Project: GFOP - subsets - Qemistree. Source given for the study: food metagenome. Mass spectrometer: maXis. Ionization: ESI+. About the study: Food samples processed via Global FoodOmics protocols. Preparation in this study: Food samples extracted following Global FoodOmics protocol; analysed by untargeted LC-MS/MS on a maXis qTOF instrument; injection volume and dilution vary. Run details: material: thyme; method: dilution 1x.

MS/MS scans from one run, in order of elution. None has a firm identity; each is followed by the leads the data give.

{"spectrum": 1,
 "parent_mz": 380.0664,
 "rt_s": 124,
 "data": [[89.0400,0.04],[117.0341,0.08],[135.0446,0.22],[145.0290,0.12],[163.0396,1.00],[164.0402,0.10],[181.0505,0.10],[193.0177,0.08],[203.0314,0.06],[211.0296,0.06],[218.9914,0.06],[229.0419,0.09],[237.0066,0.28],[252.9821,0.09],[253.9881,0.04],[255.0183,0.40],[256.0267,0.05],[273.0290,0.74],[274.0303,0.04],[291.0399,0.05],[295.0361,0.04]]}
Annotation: No confident match or formula.

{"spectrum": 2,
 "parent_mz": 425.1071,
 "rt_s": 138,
 "data": [[109.0308,0.05],[177.0063,0.05],[271.0485,0.08],[339.1070,0.14,"C14H20NaO8+"],[355.0795,0.08],[373.0863,0.07],[381.1161,0.41,"C16H22NaO9+"],[382.1240,0.11],[425.1068,1.00,"C17H22NaO11+ (precursor)"]]}
Annotation: Best ion formula, uncertain: C17H22NaO11+. This ion alone may not settle the call.

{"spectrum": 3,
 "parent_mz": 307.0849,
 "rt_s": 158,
 "data": [[79.0542,0.11,"C6H7+"],[91.0552,0.14,"C7H7+"],[105.0694,0.19,"C8H9+"],[107.0502,0.11,"C7H7O+"],[107.0864,0.29,"C8H11+"],[117.0684,0.07],[119.0848,0.06],[121.0644,0.13,"C8H9O+"],[121.1016,0.19,"C9H13+"],[129.0707,0.10,"C10H9+"],[130.0795,0.06],[131.0865,1.00,"C10H11+"],[145.1008,0.38,"C11H13+"],[147.0815,0.12,"C10H11O+"],[149.0634,0.07,"C6H13O2S+"],[149.0970,0.84,"C10H13O+"],[150.1021,0.08],[163.1118,0.28,"C11H15O+"],[167.1078,0.11,"C10H15O2+"],[173.0984,0.08],[191.1062,0.34],[209.1192,0.20,"C12H17O3+"]]}
Annotation: Best ion formula, uncertain: C12H19O7S+.
Chance of each structure for C12H18O7S [M+H]+: Sulfo jasmonate, O=C(O)CC1CCC(=O)C1CC=CCCOS(=O)(=O)O, p=23% | CC(C=CCC1C(=O)CCC1CC(=O)O)OS(=O)(=O)O, p=6% | none of these, p=71%

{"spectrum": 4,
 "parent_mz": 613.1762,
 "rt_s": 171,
 "data": [[121.0290,1.00,"C7H5O2+"],[163.0403,0.45,"C9H7O3+"],[259.0617,0.26,"C14H11O5+"],[261.0398,0.36,"C13H9O6+"],[273.0412,0.23,"C14H9O6+"],[285.0403,0.27,"C15H9O6+"],[291.0502,0.34,"C14H11O7+"],[303.0522,0.27,"C15H11O7+"],[321.0616,0.33,"C15H13O8+"],[325.0712,0.24,"C18H13O6+"],[339.0712,0.79,"C15H15O9+"],[345.0605,0.29,"C17H13O8+"],[355.0817,0.23,"C19H15O7+"],[363.0719,0.34,"C17H15O9+"],[379.0820,0.25],[393.0822,0.31,"C18H17O10+"],[405.0832,0.28,"C19H17O10+"],[409.0921,0.29],[423.0940,0.36,"C19H19O11+"],[441.1028,0.38,"C19H21O12+"],[457.1137,0.40],[475.1202,0.25]]}
Annotation: [M+H]+ of C27H32O16; a weak lead is O=C(CC(=O)c1c(O)c(C2OC(CO)C(O)C(O)C2O)c(O)c(C2OC(CO)C(O)C(O)C2O)c1O)c1ccc(O)cc1 or something close to it.
Chance of each structure for C27H32O16 [M+H]+: O=C(CC(=O)c1c(O)c(C2OC(CO)C(O)C(O)C2O)c(O)c(C2OC(CO)C(O)C(O)C2O)c1O)c1ccc(O)cc1, p=41% | O=C1CC(O)(c2ccc(O)cc2)Oc2c1c(O)c(C1OC(CO)C(O)C(O)C1O)c(O)c2C1OC(CO)C(O)C(O)C1O, p=14% | none of these, p=45%

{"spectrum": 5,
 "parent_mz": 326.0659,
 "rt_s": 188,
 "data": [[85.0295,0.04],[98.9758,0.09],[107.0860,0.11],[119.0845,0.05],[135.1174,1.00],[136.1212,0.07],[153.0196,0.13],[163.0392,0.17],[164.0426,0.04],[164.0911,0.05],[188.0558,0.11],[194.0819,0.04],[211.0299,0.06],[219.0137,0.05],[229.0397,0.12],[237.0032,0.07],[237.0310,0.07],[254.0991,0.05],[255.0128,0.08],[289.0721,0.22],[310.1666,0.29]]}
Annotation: Fragments with one fitting formula: 107.0860 C8H11+.

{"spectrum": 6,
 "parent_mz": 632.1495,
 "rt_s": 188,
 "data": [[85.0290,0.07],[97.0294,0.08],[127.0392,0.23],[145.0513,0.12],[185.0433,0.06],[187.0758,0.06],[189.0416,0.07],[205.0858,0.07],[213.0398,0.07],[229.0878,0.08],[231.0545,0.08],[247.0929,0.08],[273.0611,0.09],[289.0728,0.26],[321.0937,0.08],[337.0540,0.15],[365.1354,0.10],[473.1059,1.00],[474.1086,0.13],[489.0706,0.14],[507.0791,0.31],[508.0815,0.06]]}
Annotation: Fragments with one fitting formula: 97.0294 C5H5O2+, 85.0290 C4H5O2+.

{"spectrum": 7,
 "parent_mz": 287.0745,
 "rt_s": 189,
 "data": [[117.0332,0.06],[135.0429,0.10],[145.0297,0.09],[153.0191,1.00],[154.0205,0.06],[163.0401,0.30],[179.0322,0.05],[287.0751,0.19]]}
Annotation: Candidate ion formulas, none certain: C10H16NaO8+, score 0.58. Top candidate: [M+Na]+ of C10H16O8. Under C10H16NaO8+: peaks explained: 179.0322 C7H8NaO4+, 163.0401 C9H7O3+, 153.0191 C7H5O4+, 145.0297 C9H5O2+, 135.0429 C6H8NaO2+, 117.0332 C8H5O+.

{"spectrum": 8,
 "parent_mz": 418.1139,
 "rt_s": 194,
 "data": [[117.0338,0.04,"C8H5O+"],[135.0440,0.13,"C8H7O2+"],[145.0286,0.12,"C9H5O2+"],[163.0394,1.00,"C9H7O3+"],[164.0413,0.06],[210.0762,0.07,"C10H12NO4+"],[238.0726,0.07,"C11H12NO5+"],[256.0810,0.35,"C11H14NO6+"],[375.1606,0.05]]}
Annotation: Best ion formula, uncertain: C20H20NO9+.

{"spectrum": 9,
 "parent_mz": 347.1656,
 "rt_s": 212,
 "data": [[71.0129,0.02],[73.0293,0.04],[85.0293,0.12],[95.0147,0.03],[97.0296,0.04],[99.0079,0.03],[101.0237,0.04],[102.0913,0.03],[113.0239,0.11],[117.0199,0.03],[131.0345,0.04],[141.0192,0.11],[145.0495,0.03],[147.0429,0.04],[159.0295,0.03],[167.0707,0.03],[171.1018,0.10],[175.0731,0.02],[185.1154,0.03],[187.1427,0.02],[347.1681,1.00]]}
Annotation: Fragments with one fitting formula: 113.0239 C5H5O3+, 101.0237 C4H5O3+, 99.0079 C4H3O3+, 97.0296 C5H5O2+, 85.0293 C4H5O2+, 73.0293 C3H5O2+, 71.0129 C3H3O2+.

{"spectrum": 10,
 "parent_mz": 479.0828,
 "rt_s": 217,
 "data": [[303.0503,1.00,"C15H11O7+"],[304.0540,0.17]]}
Annotation: [M+H]+ of C21H18O13; a weak lead is Quercetin-3-O-glucuronide, O=C(O)C1OC(Oc2c(-c3ccc(O)c(O)c3)oc3cc(O)cc(O)c3c2=O)C(O)C(O)C1O or something close to it. Likely class: Flavonoids.
Chance of each structure for C21H18O13 [M+H]+: Quercetin-3-O-glucuronide, O=C(O)C1OC(Oc2c(-c3ccc(O)c(O)c3)oc3cc(O)cc(O)c3c2=O)C(O)C(O)C1O, p=10% | Quercetin 7-glucuronide, O=C(O)C1OC(Oc2cc(O)c3c(=O)c(O)c(-c4ccc(O)c(O)c4)oc3c2)C(O)C(O)C1O, p=4% | none of these, p=86%

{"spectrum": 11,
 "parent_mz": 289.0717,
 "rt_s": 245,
 "data": [[93.0691,0.07],[103.0556,0.16,"C8H7+"],[105.0462,0.06],[107.0499,0.14,"C7H7O+"],[121.0310,0.06],[121.0653,1.00,"C8H9O+"],[122.0665,0.10],[135.0429,0.12],[140.0361,0.10],[145.0305,0.05],[149.0226,0.09],[153.0188,0.79,"C7H5O4+"],[154.0224,0.08],[163.0409,0.28],[167.0577,0.07],[168.0657,0.20],[215.0689,0.07],[243.0678,0.05],[287.0560,0.17],[289.0719,0.05,"C15H13O6+ (precursor)"]]}
Annotation: Likely formula C15H12O6 ([M+H]+, ion C15H13O6+).

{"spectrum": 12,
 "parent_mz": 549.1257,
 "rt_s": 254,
 "data": [[147.0447,0.18,"C9H7O2+"],[163.0395,0.88,"C9H7O3+"],[164.0437,0.07],[301.0716,1.00,"C16H13O6+"],[302.0742,0.19],[307.0826,0.05,"C15H15O7+"],[325.0918,0.05,"C15H17O8+"]]}
Annotation: [M+H]+ of C25H24O14; probably Chrysoeriol 7-O-(6''-malonyl-glucoside), COc1cc(-c2cc(=O)c3c(O)cc(OC4OC(COC(=O)CC(=O)O)C(O)C(O)C4O)cc3o2)ccc1O or a near isomer.
Chance of each structure for C25H24O14 [M+H]+: Chrysoeriol 7-O-(6''-malonyl-glucoside), COc1cc(-c2cc(=O)c3c(O)cc(OC4OC(COC(=O)CC(=O)O)C(O)C(O)C4O)cc3o2)ccc1O, p=7% | COc1c(OC2OC(COC(=O)CC(=O)O)C(O)C(O)C2O)cc2oc(-c3ccc(O)cc3)cc(=O)c2c1O, p=6% | COc1c(OC2OC(COC(=O)CC(=O)O)C(O)C(O)C2O)cc2occ(-c3ccc(O)cc3)c(=O)c2c1O, p=3% | none of these, p=84%

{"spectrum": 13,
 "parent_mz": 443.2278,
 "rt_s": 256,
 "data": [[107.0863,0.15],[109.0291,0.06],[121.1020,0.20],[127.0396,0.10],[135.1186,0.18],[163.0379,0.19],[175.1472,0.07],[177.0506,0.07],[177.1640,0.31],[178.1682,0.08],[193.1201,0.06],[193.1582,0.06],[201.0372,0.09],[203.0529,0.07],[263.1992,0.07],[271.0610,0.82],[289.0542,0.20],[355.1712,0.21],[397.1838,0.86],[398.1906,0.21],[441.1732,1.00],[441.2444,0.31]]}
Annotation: Best ion formula, uncertain: C22H35O9+. A better scan would help confirm this. Some main peaks are unassigned, so the spectrum may be mixed.

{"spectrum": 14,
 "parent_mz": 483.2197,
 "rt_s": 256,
 "data": [[135.0448,0.05,"C8H7O2+"],[147.0446,0.08,"C9H7O2+"],[163.0394,1.00,"C9H7O3+"],[164.0432,0.12],[181.0504,0.05,"C9H9O4+"],[271.0407,0.06],[289.0534,0.13,"C9H14NaO9+"],[307.0786,0.06,"C13H16NaO7+"],[325.0933,0.04],[397.2202,0.08,"C19H34NaO7+"],[439.2295,0.18,"C21H36NaO8+"],[483.2213,0.65,"C22H36NaO10+ (precursor)"]]}
Annotation: Likely formula C22H36O10 ([M+Na]+, ion C22H36NaO10+). A better scan would help confirm this.

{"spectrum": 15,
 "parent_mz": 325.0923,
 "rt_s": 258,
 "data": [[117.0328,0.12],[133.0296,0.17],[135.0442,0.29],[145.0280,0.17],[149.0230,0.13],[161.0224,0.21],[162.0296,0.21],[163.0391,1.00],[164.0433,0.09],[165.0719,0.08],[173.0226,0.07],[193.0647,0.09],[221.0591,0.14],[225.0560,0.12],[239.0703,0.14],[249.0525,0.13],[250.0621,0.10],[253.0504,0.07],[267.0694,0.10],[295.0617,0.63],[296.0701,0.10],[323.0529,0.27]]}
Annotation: Likely formula C15H16O8 ([M+H]+, ion C15H17O8+).

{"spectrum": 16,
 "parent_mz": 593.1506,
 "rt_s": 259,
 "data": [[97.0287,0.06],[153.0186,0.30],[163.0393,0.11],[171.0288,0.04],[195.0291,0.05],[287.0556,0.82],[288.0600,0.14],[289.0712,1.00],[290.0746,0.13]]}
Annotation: Candidate ion formulas, none certain: C25H30NaO15+, score 0.16.

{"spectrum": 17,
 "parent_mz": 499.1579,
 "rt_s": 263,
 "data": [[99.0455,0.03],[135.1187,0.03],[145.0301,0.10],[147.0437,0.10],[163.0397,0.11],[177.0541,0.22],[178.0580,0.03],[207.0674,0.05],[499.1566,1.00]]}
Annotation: Best ion formula, uncertain: C24H28NaO10+. This ion alone may not settle the call.

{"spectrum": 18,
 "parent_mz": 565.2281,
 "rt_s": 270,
 "data": [[145.0289,0.11,"C9H5O2+"],[177.0553,1.00,"C10H9O3+"],[178.0584,0.11],[321.0968,0.06,"C16H17O7+"],[339.1080,0.07,"C16H19O8+"]]}
Annotation: Likely formula C28H36O12 ([M+H]+, ion C28H37O12+).
Chance of each structure for C28H36O12 [M+H]+: COc1cc(C=CC(=O)OCC2OC(OCCC=CCC3C(=O)CCC3CC(=O)O)C(O)C(O)C2O)ccc1O, p=48% | none of these, p=52%

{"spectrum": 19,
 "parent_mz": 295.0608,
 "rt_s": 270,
 "data": [[165.0706,0.04,"C13H9+"],[221.0603,1.00,"C15H9O2+"],[222.0644,0.14],[249.0553,0.44,"C16H9O3+"],[250.0632,0.09],[267.0651,0.09,"C16H11O4+"],[285.0749,0.05],[295.0597,0.24,"C17H11O5+ (precursor)"]]}
Annotation: Tentatively O=C(O)c1cc(-c2ccc(O)c(O)c2)c2cc(O)c(O)cc2c1 (C17H12O6, [M+H-H2O]+).
Chance of each structure for C17H12O6 [M+H-H2O]+: O=C(O)c1cc(-c2ccc(O)c(O)c2)c2cc(O)c(O)cc2c1, p=50% | O=CC1Cc2c(c3cc(O)c(O)cc3c3cc(O)c(O)cc23)O1, p=7% | O=Cc1cc(-c2ccc(O)c(O)c2)c2cc(O)c(O)cc2c1O, p=6% | none of these, p=37%

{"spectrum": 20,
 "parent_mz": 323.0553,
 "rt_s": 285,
 "data": [[123.0427,0.10],[133.0284,0.33,"C8H5O2+"],[134.0360,0.10],[149.0241,0.10,"C8H5O3+"],[150.0314,0.08],[161.0231,0.24,"C9H5O3+"],[162.0312,0.39,"C9H6O3+•"],[163.0394,0.60],[165.0706,0.10],[173.0228,0.10],[193.0653,0.09,"C14H9O+"],[211.0756,0.10],[221.0605,0.30,"C15H9O2+"],[225.0544,0.14,"C14H9O3+"],[239.0699,0.13,"C15H11O3+"],[249.0552,0.31,"C16H9O3+"],[250.0622,0.08],[267.0654,0.17,"C16H11O4+"],[277.0518,0.12,"C17H9O4+"],[295.0601,1.00,"C17H11O5+"],[296.0654,0.17],[323.0556,0.38,"C18H11O6+ (precursor)"]]}
Annotation: Likely formula C18H10O6 ([M+H]+, ion C18H11O6+).

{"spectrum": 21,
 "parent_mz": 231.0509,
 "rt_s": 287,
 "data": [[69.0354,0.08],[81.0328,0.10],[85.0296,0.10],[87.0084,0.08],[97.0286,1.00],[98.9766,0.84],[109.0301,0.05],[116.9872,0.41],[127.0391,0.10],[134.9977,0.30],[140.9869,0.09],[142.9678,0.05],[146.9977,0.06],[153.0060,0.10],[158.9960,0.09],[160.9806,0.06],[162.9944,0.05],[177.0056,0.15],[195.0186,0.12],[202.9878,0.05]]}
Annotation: Best ion formula, uncertain: C9H11O7+. This spectrum alone may not be enough to confirm it. Some main peaks are unassigned, so the spectrum may be mixed.

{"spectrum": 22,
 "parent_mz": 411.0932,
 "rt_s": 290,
 "data": [[87.0070,0.04],[127.0413,0.06],[135.0434,0.08],[145.0273,0.18],[147.0459,0.07],[153.0214,0.05],[163.0401,1.00,"C9H7O3+"],[164.0424,0.09],[226.9662,0.05],[244.9729,0.07],[273.0764,0.12,"C15H13O5+"],[326.9922,0.04],[345.0114,0.09],[355.1414,0.05],[363.0153,0.27]]}
Annotation: Likely formula C18H20O12 ([M+H-H2O]+, ion C18H19O11+). A better scan would help confirm this.
Chance of each structure for C18H20O12 [M+H-H2O]+: O=C(O)CC(=O)OCC1OC(OC(=O)C=Cc2ccc(O)c(O)c2)C(O)C(O)C1O (in silico), p=15% | O=C(O)CC(=O)OCC1OC(O)C(O)C(OC(=O)C=Cc2ccc(O)c(O)c2)C1O (in silico), p=3% | none of these, p=82%
